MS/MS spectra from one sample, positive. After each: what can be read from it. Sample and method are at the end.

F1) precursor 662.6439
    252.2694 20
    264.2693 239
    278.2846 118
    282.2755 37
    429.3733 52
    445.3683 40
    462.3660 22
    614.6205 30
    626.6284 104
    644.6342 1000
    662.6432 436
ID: Neutral losses: H2O to 644.6342. Peaks explained: 644.6342 C43H82NO2+, 264.2693 C18H34N+. Tentatively the lipid Cer 43:2;O2 (C43H83NO3, [M+H]+). Estimated probability 0.57. It comes off at 8.6 min.

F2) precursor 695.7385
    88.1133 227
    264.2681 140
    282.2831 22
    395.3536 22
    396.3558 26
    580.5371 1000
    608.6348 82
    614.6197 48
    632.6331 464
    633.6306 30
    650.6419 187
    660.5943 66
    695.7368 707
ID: Reads as inorganic or metal-containing ion. Estimated probability 0.80. It comes off at 8.9 min.

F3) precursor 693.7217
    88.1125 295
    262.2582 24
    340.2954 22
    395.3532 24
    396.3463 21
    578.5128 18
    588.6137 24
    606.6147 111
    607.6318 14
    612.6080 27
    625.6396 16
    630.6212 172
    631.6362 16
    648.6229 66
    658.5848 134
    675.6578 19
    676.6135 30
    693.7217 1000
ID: Reads as inorganic or metal-containing ion. This scan alone may not settle the call. Estimated probability 0.78. It comes off at 8.6 min.

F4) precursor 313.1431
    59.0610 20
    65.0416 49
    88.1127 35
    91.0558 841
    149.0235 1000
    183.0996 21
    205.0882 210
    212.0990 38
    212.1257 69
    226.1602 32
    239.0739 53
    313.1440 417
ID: Composition C19H21O4+; not identified further. This scan alone may not settle the call. It comes off at 8.8 min.

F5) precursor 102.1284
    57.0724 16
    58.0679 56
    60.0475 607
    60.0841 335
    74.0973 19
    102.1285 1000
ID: Best ion formula, uncertain: C6H16N+. It comes off at 8.4 min.

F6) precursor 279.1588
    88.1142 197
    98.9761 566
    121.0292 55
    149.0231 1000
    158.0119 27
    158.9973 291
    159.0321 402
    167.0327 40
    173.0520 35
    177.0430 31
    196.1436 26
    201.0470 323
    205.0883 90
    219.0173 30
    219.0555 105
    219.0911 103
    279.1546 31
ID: Probably not a sample metabolite as such: calcium adduct ion, CaC10H27N2O4+. Estimated probability 0.73. It comes off at 8.4 min.

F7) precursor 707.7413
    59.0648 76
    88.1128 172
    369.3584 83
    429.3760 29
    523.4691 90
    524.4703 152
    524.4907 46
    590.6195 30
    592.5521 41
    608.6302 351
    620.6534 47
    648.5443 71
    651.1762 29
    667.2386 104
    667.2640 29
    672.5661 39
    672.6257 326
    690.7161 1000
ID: Neutral losses: NH3 to 690.7161. Low-mass fragments fit 88.1128 C5H14N+. Formula: undetermined. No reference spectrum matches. It comes off at 8.8 min.

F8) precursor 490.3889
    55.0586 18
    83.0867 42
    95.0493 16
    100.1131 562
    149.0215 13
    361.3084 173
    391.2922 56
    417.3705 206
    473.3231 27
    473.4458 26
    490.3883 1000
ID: Fragments: 417.3705 C28H49O2+, 361.3084 C24H41O2+, 100.1131 C6H14N+, 83.0867 C6H11+. Best ion formula, uncertain: C30H52NO4+. Estimated probability 0.65. It comes off at 8.4 min.

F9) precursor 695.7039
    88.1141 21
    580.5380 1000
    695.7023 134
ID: Reads as inorganic or metal-containing ion. Estimated probability 0.80. It comes off at 8.3 min.

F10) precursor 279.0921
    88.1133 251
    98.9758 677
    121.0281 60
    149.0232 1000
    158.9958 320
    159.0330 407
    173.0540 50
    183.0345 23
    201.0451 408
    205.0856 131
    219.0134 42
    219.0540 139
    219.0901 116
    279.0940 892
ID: Reads as metal adduct ion. Estimated probability 0.56. It comes off at 8.6 min.

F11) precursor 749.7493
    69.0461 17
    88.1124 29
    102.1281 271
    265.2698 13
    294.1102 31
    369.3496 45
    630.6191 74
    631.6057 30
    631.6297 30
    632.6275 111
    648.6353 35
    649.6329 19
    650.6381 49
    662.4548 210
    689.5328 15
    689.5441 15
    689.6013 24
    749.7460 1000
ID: Low-mass fragments fit 102.1281 C6H16N+, 88.1124 C5H14N+. Formula: undetermined. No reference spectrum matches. It comes off at 8.5 min.

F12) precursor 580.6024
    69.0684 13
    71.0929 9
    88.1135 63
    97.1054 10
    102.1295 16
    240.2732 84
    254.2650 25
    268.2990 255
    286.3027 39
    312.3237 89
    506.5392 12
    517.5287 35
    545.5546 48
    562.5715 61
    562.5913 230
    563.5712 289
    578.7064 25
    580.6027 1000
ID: Neutral losses: H2O to 562.5913. Composition C38H78NO2+; not identified further. This scan alone may not settle the call. It comes off at 8.5 min.

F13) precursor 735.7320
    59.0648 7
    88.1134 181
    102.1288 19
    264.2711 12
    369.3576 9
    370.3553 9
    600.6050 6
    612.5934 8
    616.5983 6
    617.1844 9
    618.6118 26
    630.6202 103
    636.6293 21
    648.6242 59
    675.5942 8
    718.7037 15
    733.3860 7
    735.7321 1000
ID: Low-mass fragments fit 102.1288 C6H16N+, 88.1134 C5H14N+. Formula: undetermined. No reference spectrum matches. It comes off at 8.4 min.

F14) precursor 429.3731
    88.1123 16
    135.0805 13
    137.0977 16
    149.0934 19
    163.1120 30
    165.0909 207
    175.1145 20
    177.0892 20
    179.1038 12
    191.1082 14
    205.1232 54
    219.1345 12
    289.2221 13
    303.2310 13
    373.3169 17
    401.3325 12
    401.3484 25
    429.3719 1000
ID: Composition C29H49O2+; not identified further. This scan alone may not settle the call. Estimated probability 0.95. It comes off at 8.7 min.

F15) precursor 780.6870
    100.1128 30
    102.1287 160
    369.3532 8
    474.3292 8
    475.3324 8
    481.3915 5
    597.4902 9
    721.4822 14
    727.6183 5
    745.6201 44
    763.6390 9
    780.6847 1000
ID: Low-mass fragments fit 102.1287 C6H16N+, 100.1128 C6H14N+. Formula: undetermined. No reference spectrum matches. It comes off at 8.7 min.

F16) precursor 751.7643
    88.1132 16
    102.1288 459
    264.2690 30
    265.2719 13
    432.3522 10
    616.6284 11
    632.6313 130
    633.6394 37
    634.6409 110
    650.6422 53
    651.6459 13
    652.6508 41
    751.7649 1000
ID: Low-mass fragments fit 102.1288 C6H16N+. Tentative formulas, best first: C48H99N2O3+ 0.32. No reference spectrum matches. It comes off at 8.9 min.

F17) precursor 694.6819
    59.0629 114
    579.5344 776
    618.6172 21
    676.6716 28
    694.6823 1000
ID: Reads as inorganic or metal-containing ion. Estimated probability 0.80. It comes off at 8.6 min.

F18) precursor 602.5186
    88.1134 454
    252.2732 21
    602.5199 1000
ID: Best ion formula, uncertain: C38H68NO4+. This scan alone may not settle the call. Estimated probability 0.72. It comes off at 8.8 min.

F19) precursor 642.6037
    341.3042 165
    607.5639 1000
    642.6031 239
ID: Main product ions: 607.5639 C39H75O4+, 341.3042 C21H41O3+. Best ion formula, uncertain: C39H80NO5+. It comes off at 8.8 min.

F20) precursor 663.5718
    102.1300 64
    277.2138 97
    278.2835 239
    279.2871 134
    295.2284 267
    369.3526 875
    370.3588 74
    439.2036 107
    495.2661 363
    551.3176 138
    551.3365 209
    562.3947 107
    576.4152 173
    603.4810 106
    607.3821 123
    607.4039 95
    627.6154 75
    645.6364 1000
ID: Best ion formula, uncertain: C45H75O3+. This scan alone may not settle the call. It comes off at 8.5 min.

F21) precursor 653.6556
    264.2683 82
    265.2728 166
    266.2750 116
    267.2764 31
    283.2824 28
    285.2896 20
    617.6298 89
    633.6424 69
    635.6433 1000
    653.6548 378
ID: Tentative formulas, best first: C41H85N2O3+ 0.90. The first would be C41H84N2O3 as [M+H]+. If C41H85N2O3+: peaks explained: 635.6433 C41H83N2O2+, 264.2683 C18H34N+. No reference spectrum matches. It comes off at 8.9 min.

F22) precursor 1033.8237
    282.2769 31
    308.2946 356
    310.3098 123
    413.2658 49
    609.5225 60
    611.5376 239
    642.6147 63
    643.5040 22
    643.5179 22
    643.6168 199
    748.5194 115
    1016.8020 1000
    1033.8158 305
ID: Neutral losses: NH3 to 1016.8020. Fragment formulas: 1016.8020 C61H111NO8P+, 310.3098 C20H40NO+, 308.2946 C20H38NO+. Best ion formula, uncertain: C61H114N2O8P+. Estimated probability 0.65. It comes off at 8.8 min.
Chance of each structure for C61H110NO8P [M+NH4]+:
0.14 CCC=CCC=CCC=CCC=CCC=CCCCCCCCCCCCCCCCCCCCCCC(=O)OCC(O)COP(=O)(O)OCCNC(=O)CCCCCCCCCC=CCCCCCC
0.12 CCCCC=CCCCCCCCCCCCCOCC(COP(=O)(O)OCCNC(=O)CCCCCCCCCC=CCCCCCC)OC(=O)CCCC=CCC=CCC=CCC=CCCCCC
0.74 not listed

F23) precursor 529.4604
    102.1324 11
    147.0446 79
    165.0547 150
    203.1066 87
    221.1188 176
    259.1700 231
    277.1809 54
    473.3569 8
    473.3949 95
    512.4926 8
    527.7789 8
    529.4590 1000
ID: Fragment formulas: 277.1809 C17H25O3+, 259.1700 C17H23O2+, 221.1188 C13H17O3+, 203.1066 C13H15O2+, 165.0547 C9H9O3+, 147.0446 C9H7O2+. Tentatively CCCCCCCCCCCCCCCCCCOC(=O)C=Cc1cc(C(C)(C)C)c(O)c(C(C)(C)C)c1 or a related isomer (C35H60O3, [M+H]+). Estimated probability 0.68. It comes off at 8.3 min.
Chance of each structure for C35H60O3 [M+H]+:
0.68 CCCCCCCCCCCCCCCCCCOC(=O)C=Cc1cc(C(C)(C)C)c(O)c(C(C)(C)C)c1
0.32 not listed

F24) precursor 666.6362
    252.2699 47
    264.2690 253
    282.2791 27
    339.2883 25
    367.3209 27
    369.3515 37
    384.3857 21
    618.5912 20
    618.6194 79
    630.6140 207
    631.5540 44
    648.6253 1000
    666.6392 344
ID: Neutral losses: H2O to 648.6253, 2 H2O to 630.6140. Best ion formula, uncertain: C42H84NO4+. This scan alone may not settle the call. It comes off at 8.6 min.

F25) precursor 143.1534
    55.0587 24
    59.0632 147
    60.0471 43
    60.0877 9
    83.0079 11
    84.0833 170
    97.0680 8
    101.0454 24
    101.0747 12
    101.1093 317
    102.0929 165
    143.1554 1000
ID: Best ion formula, uncertain: C8H19N2+. This scan alone may not settle the call. It comes off at 8.6 min.

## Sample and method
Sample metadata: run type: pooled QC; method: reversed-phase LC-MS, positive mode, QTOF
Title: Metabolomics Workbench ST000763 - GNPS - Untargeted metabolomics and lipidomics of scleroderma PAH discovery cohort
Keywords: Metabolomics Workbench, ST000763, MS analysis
